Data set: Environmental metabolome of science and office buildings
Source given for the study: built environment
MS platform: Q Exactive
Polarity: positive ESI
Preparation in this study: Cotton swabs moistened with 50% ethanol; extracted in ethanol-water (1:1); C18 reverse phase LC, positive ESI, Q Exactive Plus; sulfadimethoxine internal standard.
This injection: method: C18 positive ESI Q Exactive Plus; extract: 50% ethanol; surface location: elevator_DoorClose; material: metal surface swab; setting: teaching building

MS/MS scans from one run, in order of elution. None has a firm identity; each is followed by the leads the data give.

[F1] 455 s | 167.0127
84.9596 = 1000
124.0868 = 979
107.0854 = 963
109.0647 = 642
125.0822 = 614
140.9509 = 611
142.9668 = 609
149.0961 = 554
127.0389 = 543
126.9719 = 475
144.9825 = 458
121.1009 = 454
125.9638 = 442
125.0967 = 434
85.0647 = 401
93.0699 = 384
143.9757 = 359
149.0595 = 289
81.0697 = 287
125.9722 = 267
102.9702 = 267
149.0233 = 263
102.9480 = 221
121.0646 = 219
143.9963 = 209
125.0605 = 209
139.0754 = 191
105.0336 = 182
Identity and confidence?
Likely inorganic or metal-containing ion. A better scan would help confirm this.

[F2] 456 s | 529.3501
529.3515 = 1000 = C30H50NaO6+ precursor
189.1637 = 436 = C14H21+
511.3414 = 387
133.1011 = 360 = C10H13+
451.3202 = 283 = C30H43O3+ (loss of H7NaO3)
469.3306 = 243 = C30H45O4+ (loss of H5NaO2)
219.1379 = 169 = C14H19O2+
187.1116 = 149 = C13H15O+
203.1793 = 109 = C15H23+
205.1222 = 100 = C13H17O2+
191.1793 = 98 = C14H23+
95.0855 = 96 = C7H11+
119.0855 = 91 = C9H11+
135.1168 = 88 = C10H15+
109.1011 = 86 = C8H13+
149.0959 = 85 = C10H13O+
89.0596 = 83
189.1119 = 78 = C9H17O4+
81.0698 = 75 = C6H9+
391.2987 = 72 = C28H39O+
159.1166 = 72 = C12H15+
147.1165 = 71 = C11H15+
189.1275 = 66 = C13H17O+
512.3434 = 66
247.1329 = 63 = C15H19O3+
107.0853 = 63 = C8H11+
133.0862 = 59
161.1323 = 57 = C12H17+
What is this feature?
Tentative composition C30H50NaO6+. This ion alone may not settle the call.

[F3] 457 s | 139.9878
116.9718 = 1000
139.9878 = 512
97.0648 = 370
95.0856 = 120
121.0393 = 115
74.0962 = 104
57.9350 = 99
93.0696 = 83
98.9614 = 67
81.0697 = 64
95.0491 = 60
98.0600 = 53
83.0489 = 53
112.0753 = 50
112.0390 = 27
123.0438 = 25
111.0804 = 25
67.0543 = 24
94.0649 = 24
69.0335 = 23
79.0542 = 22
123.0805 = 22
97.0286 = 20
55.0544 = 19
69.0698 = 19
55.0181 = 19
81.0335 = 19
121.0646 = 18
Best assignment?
Likely inorganic or metal-containing ion. A better scan would help confirm this.

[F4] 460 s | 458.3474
95.0855 = 1000 = C7H11+
109.1011 = 974 = C8H13+
81.0699 = 906 = C6H9+
125.0596 = 833 = C7H9O2+
69.0699 = 801 = C5H9+
107.0855 = 702 = C8H11+
97.0648 = 673 = C6H9O+
143.0701 = 662 = C7H11O3+
263.2368 = 621 = C18H31O+
311.2935 = 583 = C20H39O2+
121.1011 = 567 = C9H13+
97.1011 = 525 = C7H13+
123.1166 = 478 = C9H15+
149.1323 = 448 = C11H17+
93.0698 = 430 = C7H9+
135.1166 = 430 = C10H15+
83.0853 = 426 = C6H11+
67.0543 = 406 = C5H7+
147.1165 = 400 = C11H15+
133.1011 = 393 = C10H13+
57.0702 = 378 = C4H9+
245.2262 = 350 = C18H29+
71.0855 = 340 = C5H11+
119.0853 = 335 = C9H11+
161.1324 = 315 = C12H17+
299.2582 = 265 = C18H35O3+
423.3109 = 261 = C25H43O5+ (loss of H2O + NH3)
163.1482 = 249 = C12H19+
Identity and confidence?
Ion C25H48NO6+, likely [M+NH4]+ of C25H44O6; structure open.

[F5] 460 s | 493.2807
413.3232 = 1000 = C22H46NaO5+ (loss of SO3)
414.3270 = 152
255.2318 = 82 = C16H31O2+
95.0855 = 66 = C7H11+
81.0698 = 59 = C6H9+
109.1012 = 45 = C8H13+
83.0854 = 34
67.0543 = 33
107.0854 = 32
121.1012 = 32
187.0237 = 31
93.0698 = 28
125.0962 = 27
69.0700 = 25
57.0702 = 22
135.1168 = 21
71.0855 = 21
97.1011 = 19
119.0857 = 17
55.0544 = 17
127.1115 = 17
105.0698 = 16
147.1165 = 16
133.1010 = 16
149.1326 = 15
111.0806 = 15
123.1167 = 14
71.0492 = 14
Identity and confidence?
Ion C22H46NaO8S+, likely [M+Na]+ of C22H46O8S; structure open.
Chance of each structure for C22H46O8S [M+Na]+: CCCCCCCCCCCCCCOCCOCCOCCOCCOS(=O)(=O)O, p=0.41; not listed, p=0.59

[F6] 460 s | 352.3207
95.0854 = 1000 = C7H11+
81.0698 = 983 = C6H9+
335.2940 = 875 = C22H39O2+ (loss of NH3)
109.1011 = 543 = C8H13+
57.0701 = 459 = C4H9+
67.0543 = 449 = C5H7+
71.0855 = 394 = C5H11+
123.1167 = 361 = C9H15+
83.0855 = 338 = C6H11+
97.1011 = 308 = C7H13+
69.0699 = 292 = C5H9+
352.3205 = 264 = C22H42NO2+ precursor
135.1167 = 229 = C10H15+
121.1011 = 223 = C9H13+
137.1324 = 182 = C10H17+
107.0853 = 169 = C8H11+
317.2832 = 161 = C22H37O+ (loss of H2O + NH3)
293.2824 = 155
336.2975 = 150
85.1011 = 146 = C6H13+
141.1272 = 139 = C9H17O+
149.1324 = 138 = C11H17+
93.0698 = 136 = C7H9+
55.0546 = 123 = C4H7+
275.2736 = 121 = C20H35+ (loss of C2H7NO2)
163.1481 = 112 = C12H19+
111.1169 = 111 = C8H15+
161.1323 = 111 = C12H17+
Annotation?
A weak lead: FA 22:3, C22H38O2, [M+NH4]+.

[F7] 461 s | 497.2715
497.2720 = 1000 = C24H42NaO9+ precursor
89.0596 = 239 = C4H9O2+
133.0858 = 132 = C6H13O3+
57.0701 = 104 = C4H9+
71.0855 = 101 = C5H11+
85.1011 = 73 = C6H13+
97.1011 = 64 = C7H13+
441.2094 = 60 = C20H34NaO9+ (loss of C4H8)
283.1748 = 59 = C12H27O7+
177.1120 = 55 = C8H17O4+
81.0699 = 49 = C6H9+
95.0854 = 47 = C7H11+
83.0855 = 47 = C6H11+
125.0960 = 44 = C8H13O+
479.3963 = 44
69.0698 = 37 = C5H9+
109.1012 = 37 = C8H13+
87.0440 = 36 = C4H7O2+
107.0854 = 32 = C8H11+
67.0543 = 25 = C5H7+
55.0544 = 23 = C4H7+
395.2052 = 23 = C21H31O7+
103.0390 = 23 = C4H7O3+
121.1010 = 22 = C9H13+
93.0699 = 20 = C7H9+
133.1006 = 19 = C10H13+
123.1166 = 19 = C9H15+
189.1116 = 19 = C9H17O4+
Which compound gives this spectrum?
Ion C24H42NaO9+, likely [M+Na]+ of C24H42O9; structure open. A better scan would help confirm this.

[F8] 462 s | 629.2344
629.2351 = 1000 = C34H38NaO10+ precursor
261.1095 = 435 = C13H18NaO4+
409.1253 = 198 = C21H22NaO7+
507.1980 = 101 = C27H32NaO8+
89.0596 = 69
133.0859 = 44
71.0855 = 39 = C5H11+
57.0702 = 34 = C4H9+
262.1127 = 32
95.0855 = 28 = C7H11+
81.0698 = 27 = C6H9+
163.0749 = 23 = C10H11O2+
107.0855 = 23 = C8H11+
109.1009 = 22 = C8H13+
287.0889 = 21 = C14H16NaO5+
121.1010 = 21 = C9H13+
105.0335 = 21 = C7H5O+
189.0161 = 20 = C8H6NaO4+
410.1283 = 19
125.0960 = 19 = C8H13O+
177.1119 = 18
93.0695 = 17
85.1009 = 17
69.0699 = 17
83.0854 = 16
97.1013 = 15
133.1006 = 14
508.1976 = 14
Which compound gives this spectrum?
Ion C34H38NaO10+, likely [M+Na]+ of C34H38O10; structure open.

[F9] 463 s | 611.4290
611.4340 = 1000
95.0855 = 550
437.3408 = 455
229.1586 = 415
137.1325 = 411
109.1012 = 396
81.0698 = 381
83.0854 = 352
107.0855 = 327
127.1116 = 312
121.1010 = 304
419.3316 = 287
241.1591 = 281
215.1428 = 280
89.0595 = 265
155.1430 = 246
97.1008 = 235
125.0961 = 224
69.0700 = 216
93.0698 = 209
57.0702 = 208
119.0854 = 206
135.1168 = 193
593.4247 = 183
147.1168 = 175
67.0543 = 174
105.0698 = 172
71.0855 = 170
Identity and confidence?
Low-mass fragments fit 155.1430 C10H19O+, 147.1168 C11H15+, 137.1325 C10H17+, 135.1168 C10H15+, 127.1116 C8H15O+, 125.0961 C8H13O+, 121.1010 C9H13+, 119.0854 C9H11+, 109.1012 C8H13+, 107.0855 C8H11+, 105.0698 C8H9+, 97.1008 C7H13+, 95.0855 C7H11+, 93.0698 C7H9+, 89.0595 C4H9O2+, 83.0854 C6H11+, 81.0698 C6H9+, 71.0855 C5H11+, 69.0700 C5H9+, 67.0543 C5H7+, 57.0702 C4H9+.

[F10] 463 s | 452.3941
89.0596 = 1000
133.0859 = 532
71.0856 = 392 = C5H11+
57.0701 = 345 = C4H9+
435.3708 = 323
239.1488 = 320 = C10H23O6+
85.1011 = 277 = C6H13+
95.0855 = 273 = C7H11+
109.1012 = 174 = C8H13+
81.0699 = 161 = C6H9+
87.0440 = 161 = C4H7O2+
97.1012 = 139 = C7H13+
69.0699 = 137 = C5H9+
107.0853 = 135 = C8H11+
83.0854 = 120 = C6H11+
177.1123 = 119
135.1168 = 110 = C10H15+
121.1010 = 107 = C9H13+
93.0699 = 97 = C7H9+
97.0647 = 88 = C6H9O+
123.1167 = 76 = C9H15+
67.0544 = 74 = C5H7+
133.1007 = 72 = C10H13+
55.0546 = 70 = C4H7+
111.1167 = 62 = C8H15+
436.3724 = 62
109.0644 = 59 = C7H9O+
119.0855 = 59 = C9H11+
Annotation?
[M+NH4]+ of C24H50O6; a weak lead is CCCCCCCCCCCCCCOCCOCCOCCOCCOCCO or something close to it. Class: Organooxygen compounds.
Chance of each structure for C24H50O6 [M+NH4]+: CCCCCCCCCCCCCCOCCOCCOCCOCCOCCO, p=0.51; not listed, p=0.49

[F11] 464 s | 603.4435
603.4427 = 1000 = C31H64NaO9+ precursor
483.3652 = 44 = C26H52NaO6+
523.3562 = 9
81.0698 = 8 = C6H9+
484.3695 = 8
142.9383 = 6
89.0595 = 6
95.0854 = 6 = C7H11+
107.0852 = 5 = C8H11+
Which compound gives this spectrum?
Ion C31H64NaO9+, likely [M+Na]+ of C31H64O9; structure open. This ion alone may not settle the call.

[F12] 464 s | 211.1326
170.0962 = 1000
149.0596 = 445 = C9H9O2+ (loss of C3H10O)
99.0440 = 375 = C5H7O2+
105.0334 = 259 = C7H5O+
85.0647 = 241 = C5H9O+
133.1011 = 204 = C10H13+ (loss of C2H6O3)
193.1225 = 184 = C12H17O2+ (loss of H2O)
113.0596 = 172 = C6H9O2+ (loss of C6H10O)
175.1116 = 131 = C12H15O+ (loss of 2 H2O)
95.0855 = 126 = C7H11+
101.0598 = 115 = C5H9O2+
147.1166 = 106 = C11H15+ (loss of CH2O2 + H2O)
81.0699 = 105 = C6H9+
105.0699 = 94 = C8H9+
171.0999 = 94
153.0910 = 93 = C9H13O2+ (loss of C3H6O)
175.1480 = 88
211.1307 = 88 = C12H19O3+ precursor
119.0855 = 83 = C9H11+ (loss of C3H8O3)
109.1010 = 82 = C8H13+
55.0546 = 80 = C4H7+
135.1166 = 79 = C10H15+ (loss of C2H4O3)
71.0491 = 78 = C4H7O+
97.0648 = 76 = C6H9O+
107.0855 = 74 = C8H11+
151.1116 = 74 = C10H15O+ (loss of C2H4O2)
93.0697 = 73 = C7H9+
83.0855 = 68 = C6H11+
What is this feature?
Ion C12H19O3+, likely [M+H]+ of C12H18O3; structure open.

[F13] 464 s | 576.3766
413.2898 = 1000 = C23H41O6+
89.0596 = 635 = C4H9O2+
185.0808 = 533 = C9H13O4+
479.3944 = 488
133.0859 = 357 = C6H13O3+
285.2425 = 352 = C17H33O3+
71.0855 = 344 = C5H11+
57.0702 = 307 = C4H9+
111.0440 = 242 = C6H7O2+
95.0856 = 233 = C7H11+
109.1011 = 230 = C8H13+
203.0914 = 224 = C9H15O5+
81.0698 = 205 = C6H9+
101.0597 = 185 = C5H9O2+
129.0545 = 184 = C6H9O3+
85.1010 = 167 = C6H13+
331.1378 = 163 = C15H23O8+
177.1123 = 157 = C8H17O4+
97.1012 = 156 = C7H13+
125.0960 = 139 = C8H13O+
414.2923 = 128
55.0546 = 123 = C4H7+
107.0856 = 119 = C8H11+
147.0654 = 118 = C6H11O4+
496.4201 = 107
365.2650 = 96
151.1121 = 96 = C10H15O+
427.3053 = 94 = C24H43O6+
Identity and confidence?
Tentative composition C29H54NO10+.

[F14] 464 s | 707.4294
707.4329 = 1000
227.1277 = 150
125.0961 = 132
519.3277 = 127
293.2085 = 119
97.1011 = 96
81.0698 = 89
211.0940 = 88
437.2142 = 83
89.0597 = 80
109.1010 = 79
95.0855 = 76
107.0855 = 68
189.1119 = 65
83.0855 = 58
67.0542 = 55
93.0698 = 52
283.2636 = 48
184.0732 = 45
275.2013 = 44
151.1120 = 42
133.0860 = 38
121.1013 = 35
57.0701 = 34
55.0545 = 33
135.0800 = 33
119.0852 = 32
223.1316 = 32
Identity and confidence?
Low-mass fragments fit 151.1120 C10H15O+, 135.0800 C9H11O+, 133.0860 C6H13O3+, 125.0961 C8H13O+, 121.1013 C9H13+, 119.0852 C9H11+, 109.1010 C8H13+, 107.0855 C8H11+, 97.1011 C7H13+, 95.0855 C7H11+, 93.0698 C7H9+, 89.0597 C4H9O2+, 83.0855 C6H11+, 81.0698 C6H9+, 67.0542 C5H7+, 57.0701 C4H9+, 55.0545 C4H7+.

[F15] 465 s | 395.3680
395.3669 = 1000 = C29H47+ precursor
89.0596 = 433
145.1010 = 418 = C11H13+
81.0698 = 400 = C6H9+
159.1166 = 375 = C12H15+
71.0855 = 282 = C5H11+
133.1010 = 275 = C10H13+
95.0854 = 241 = C7H11+
147.1167 = 241 = C11H15+
57.0701 = 236 = C4H9+
195.1225 = 208
85.1011 = 205 = C6H13+
133.0857 = 194
69.0699 = 161 = C5H9+
109.1011 = 147 = C8H13+
173.1323 = 145 = C13H17+
97.1011 = 143 = C7H13+
107.0854 = 142 = C8H11+
105.0699 = 133 = C8H9+
83.0855 = 131 = C6H11+
111.1167 = 115 = C8H15+
377.3271 = 105
93.0698 = 104 = C7H9+
131.0854 = 104 = C10H11+
161.1322 = 103 = C12H17+
121.1010 = 94 = C9H13+
123.1167 = 90 = C9H15+
119.0854 = 86 = C9H11+
Best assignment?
Tentative composition C29H47+.
